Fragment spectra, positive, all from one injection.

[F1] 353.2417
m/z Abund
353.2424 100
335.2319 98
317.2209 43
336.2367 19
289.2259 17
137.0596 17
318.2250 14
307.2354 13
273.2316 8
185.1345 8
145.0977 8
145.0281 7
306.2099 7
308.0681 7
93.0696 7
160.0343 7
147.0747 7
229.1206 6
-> Best ion formula, uncertain: C19H33N2O4+. Observed at 3.9 min.
Peak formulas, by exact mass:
93.0696 C7H9+
137.0596 C8H9O2+
145.0281 C9H5O2+
145.0977 C6H13N2O2+
273.2316 C18H29N2+ (loss of CH4O4)
289.2259 C18H29N2O+ (loss of CH2O2 + H2O)
307.2354 C18H31N2O2+ (loss of CH2O2)
317.2209 C19H29N2O2+ (loss of 2 H2O)
335.2319 C19H31N2O3+ (loss of H2O)
353.2424 C19H33N2O4+ (precursor)

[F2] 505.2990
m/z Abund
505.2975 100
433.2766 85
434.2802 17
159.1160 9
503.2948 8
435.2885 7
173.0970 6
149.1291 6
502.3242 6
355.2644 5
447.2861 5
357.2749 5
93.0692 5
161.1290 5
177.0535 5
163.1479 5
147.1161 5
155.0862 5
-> By mass alone: 163.1479 C12H19+, 155.0862 C12H11+, 147.1161 C11H15+. Observed at 4.7 min.

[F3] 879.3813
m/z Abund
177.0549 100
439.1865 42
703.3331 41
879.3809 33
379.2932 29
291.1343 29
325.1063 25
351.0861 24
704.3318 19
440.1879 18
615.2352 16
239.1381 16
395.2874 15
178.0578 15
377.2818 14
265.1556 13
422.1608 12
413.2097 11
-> Best ion formula, uncertain: C48H55N4O12+. Observed at 4.8 min.
Peak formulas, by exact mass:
177.0549 C10H9O3+
239.1381 C12H19N2O3+
265.1556 C14H21N2O3+
291.1343 C15H19N2O4+
422.1608 C24H24NO6+
879.3809 C48H55N4O12+ (precursor)

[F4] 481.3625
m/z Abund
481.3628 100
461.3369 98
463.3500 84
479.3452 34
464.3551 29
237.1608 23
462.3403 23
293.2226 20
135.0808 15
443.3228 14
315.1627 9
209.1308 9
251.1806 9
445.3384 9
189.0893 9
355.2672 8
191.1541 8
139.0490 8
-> Ranked ion formulas (unconfirmed): C27H49N2O5+ (score 0.85, explains 77%). The first would be C27H48N2O5 as [M+H]+. Under C27H49N2O5+: peaks explained: 463.3500 C27H47N2O4+, 445.3384 C27H45N2O3+, 293.2226 C17H29N2O2+, 251.1806 C19H23+, 237.1608 C13H21N2O2+, 209.1308 C16H17+, 191.1541 C12H19N2+, 189.0893 C12H13O2+, 139.0490 C6H7N2O2+, 135.0808 C9H11O+. Losses from the precursor: H2O to 463.3500. Observed at 4.9 min.

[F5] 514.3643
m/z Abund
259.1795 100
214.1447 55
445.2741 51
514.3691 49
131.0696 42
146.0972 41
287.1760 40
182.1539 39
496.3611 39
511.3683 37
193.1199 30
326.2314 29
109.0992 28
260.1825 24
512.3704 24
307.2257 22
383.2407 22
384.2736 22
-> By mass alone: 146.0972 C10H12N+. Observed at 5.1 min.

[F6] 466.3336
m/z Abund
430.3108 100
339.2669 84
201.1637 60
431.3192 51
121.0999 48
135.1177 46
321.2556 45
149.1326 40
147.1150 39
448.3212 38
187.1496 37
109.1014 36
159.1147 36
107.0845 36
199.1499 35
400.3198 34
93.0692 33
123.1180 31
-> C27H48NO3S+; most likely C27H47NO3S as [M+H]+. No structure assigned. Likely class: Steroids and steroid derivatives. Observed at 5.8 min.
Ranked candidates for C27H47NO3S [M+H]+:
CSCCNC(=O)CCC(C)C1CCC2C3CCC4CC(O)CCC4(C)C3CC(O)C12C 0.48
CSCCNC(=O)CCC(C)C1CCC2C3C(O)CC4CC(O)CCC4(C)C3CCC12C 0.03
none of these 0.49
Peak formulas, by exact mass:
93.0692 C7H9+
107.0845 C8H11+
109.1014 C8H13+
121.0999 C9H13+
135.1177 C10H15+
149.1326 C11H17+
199.1499 C12H23S+
201.1637 C15H21+
321.2556 C24H33+ (loss of C3H15NO3S)
339.2669 C24H35O+ (loss of C3H13NO2S)
400.3198 C26H42NO2+ (loss of CH6OS)
430.3108 C27H44NOS+ (loss of 2 H2O)
431.3192 C27H45NOS+•
448.3212 C27H46NO2S+ (loss of H2O)

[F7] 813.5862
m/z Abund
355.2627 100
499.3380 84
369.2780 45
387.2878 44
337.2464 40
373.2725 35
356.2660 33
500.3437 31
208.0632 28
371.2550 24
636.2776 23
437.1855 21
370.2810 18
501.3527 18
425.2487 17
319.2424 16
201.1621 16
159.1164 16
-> Best ion formula, uncertain: C49H81O9+. Observed at 5.9 min.
Ranked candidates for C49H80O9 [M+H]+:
COC(=O)CCC(C)C1CCC2C3C(O)CC4CC(OC(=O)CCC(C)C5CCC6C7C(O)CC8CC(O)CCC8(C)C7CC(O)C56C)CCC4(C)C3CC(O)C12C 0.39
CCCC(C)C1CCC2C3C(O)CC4(C(=O)OC5CCC6(C)C(C5)CC(O)C5C6CC(O)C6(C)C(C(C)CCC(=O)O)CCC56)CC(O)CCC4(C)C3CC(O)C12C 0.15
none of these 0.46
Peak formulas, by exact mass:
159.1164 C12H15+
201.1621 C15H21+
319.2424 C24H31+
355.2627 C24H35O2+
369.2780 C25H37O2+
371.2550 C24H35O3+
373.2725 C24H37O3+
387.2878 C25H39O3+
425.2487 C30H33O2+
499.3380 C31H47O5+
501.3527 C31H49O5+

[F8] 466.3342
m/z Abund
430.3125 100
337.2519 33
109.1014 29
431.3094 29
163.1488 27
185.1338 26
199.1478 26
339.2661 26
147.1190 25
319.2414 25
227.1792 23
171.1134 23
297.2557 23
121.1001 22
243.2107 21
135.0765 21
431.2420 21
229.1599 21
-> Losses from the precursor: 2 H2O to 430.3125. By mass alone: 163.1488 C12H19+, 109.1014 C8H13+. Observed at 6.3 min.

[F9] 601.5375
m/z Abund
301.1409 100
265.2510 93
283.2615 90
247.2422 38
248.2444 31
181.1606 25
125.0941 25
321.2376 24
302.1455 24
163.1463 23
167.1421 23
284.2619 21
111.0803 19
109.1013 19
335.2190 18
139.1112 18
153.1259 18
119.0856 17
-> Best ion formula, uncertain: C36H73O6+. Observed at 7.3 min.

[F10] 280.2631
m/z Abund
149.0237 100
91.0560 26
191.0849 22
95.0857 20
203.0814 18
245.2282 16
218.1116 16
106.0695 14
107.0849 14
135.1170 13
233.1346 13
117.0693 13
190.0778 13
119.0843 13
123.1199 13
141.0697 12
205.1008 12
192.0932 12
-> Best ion formula, uncertain: C18H34NO+. Some main peaks are unassigned, so the spectrum may be mixed. Observed at 7.5 min.

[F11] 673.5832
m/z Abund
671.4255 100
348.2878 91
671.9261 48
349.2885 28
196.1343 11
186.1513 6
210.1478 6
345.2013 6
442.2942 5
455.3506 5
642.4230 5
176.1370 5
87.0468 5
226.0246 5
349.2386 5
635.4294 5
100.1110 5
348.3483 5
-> Composition C40H78N2NaO4+; not identified further. Another ion of the same compound would help confirm this. Observed at 7.7 min.

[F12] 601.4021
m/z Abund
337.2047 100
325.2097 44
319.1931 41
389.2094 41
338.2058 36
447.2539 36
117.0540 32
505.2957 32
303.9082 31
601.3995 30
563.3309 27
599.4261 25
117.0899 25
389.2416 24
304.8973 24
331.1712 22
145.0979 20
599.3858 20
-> By mass alone: 117.0540 C5H9O3+. Observed at 8.0 min.

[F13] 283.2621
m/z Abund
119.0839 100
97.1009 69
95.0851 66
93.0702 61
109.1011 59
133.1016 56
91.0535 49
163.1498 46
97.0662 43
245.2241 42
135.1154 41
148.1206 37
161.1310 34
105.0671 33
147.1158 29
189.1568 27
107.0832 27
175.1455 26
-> Composition C18H35O2+; not identified further. Observed at 8.1 min.

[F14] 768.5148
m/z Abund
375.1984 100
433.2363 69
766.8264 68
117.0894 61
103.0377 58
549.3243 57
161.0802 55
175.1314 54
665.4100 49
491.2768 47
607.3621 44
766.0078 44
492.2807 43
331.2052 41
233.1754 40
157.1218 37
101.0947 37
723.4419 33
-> By mass alone: 103.0377 C4H7O3+. Observed at 8.9 min.

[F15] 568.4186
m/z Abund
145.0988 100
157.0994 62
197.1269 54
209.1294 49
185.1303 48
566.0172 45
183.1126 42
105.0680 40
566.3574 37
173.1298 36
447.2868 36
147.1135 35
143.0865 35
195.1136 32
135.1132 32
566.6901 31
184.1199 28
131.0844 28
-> By mass alone: 143.0865 C11H11+. Observed at 9.2 min.

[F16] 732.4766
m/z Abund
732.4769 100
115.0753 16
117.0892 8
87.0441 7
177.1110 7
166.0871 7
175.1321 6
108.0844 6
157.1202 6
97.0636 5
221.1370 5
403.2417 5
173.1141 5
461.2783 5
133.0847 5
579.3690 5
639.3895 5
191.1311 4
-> By mass alone: 166.0871 C9H12NO2+, 87.0441 C4H7O2+. Observed at 9.4 min.

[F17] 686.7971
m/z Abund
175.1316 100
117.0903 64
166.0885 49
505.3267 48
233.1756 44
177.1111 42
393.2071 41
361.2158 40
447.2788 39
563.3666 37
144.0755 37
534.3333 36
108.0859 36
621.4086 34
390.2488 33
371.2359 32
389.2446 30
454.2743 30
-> By mass alone: 144.0755 C5H10N3O2+. Observed at 9.4 min.

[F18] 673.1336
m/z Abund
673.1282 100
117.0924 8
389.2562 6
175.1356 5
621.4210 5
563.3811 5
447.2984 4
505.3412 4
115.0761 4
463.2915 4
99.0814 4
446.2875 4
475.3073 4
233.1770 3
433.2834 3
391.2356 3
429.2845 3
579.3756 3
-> By mass alone: 115.0761 C6H11O2+, 99.0814 C6H11O+. Observed at 10.1 min.

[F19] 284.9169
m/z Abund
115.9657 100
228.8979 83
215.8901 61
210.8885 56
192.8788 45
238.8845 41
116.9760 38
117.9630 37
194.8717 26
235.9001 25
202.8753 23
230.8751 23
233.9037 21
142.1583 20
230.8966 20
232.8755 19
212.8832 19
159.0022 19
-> Not annotated. Observed at 11.7 min.

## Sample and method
Organism or sample type: Mus musculus
Instrument: maXis
Sample: method: C18 reverse phase, positive ESI LC-MS/MS; treatment: drinking water only (control); treatment stage: Treatment; time: day of treatment: d3; material: feces
Accession: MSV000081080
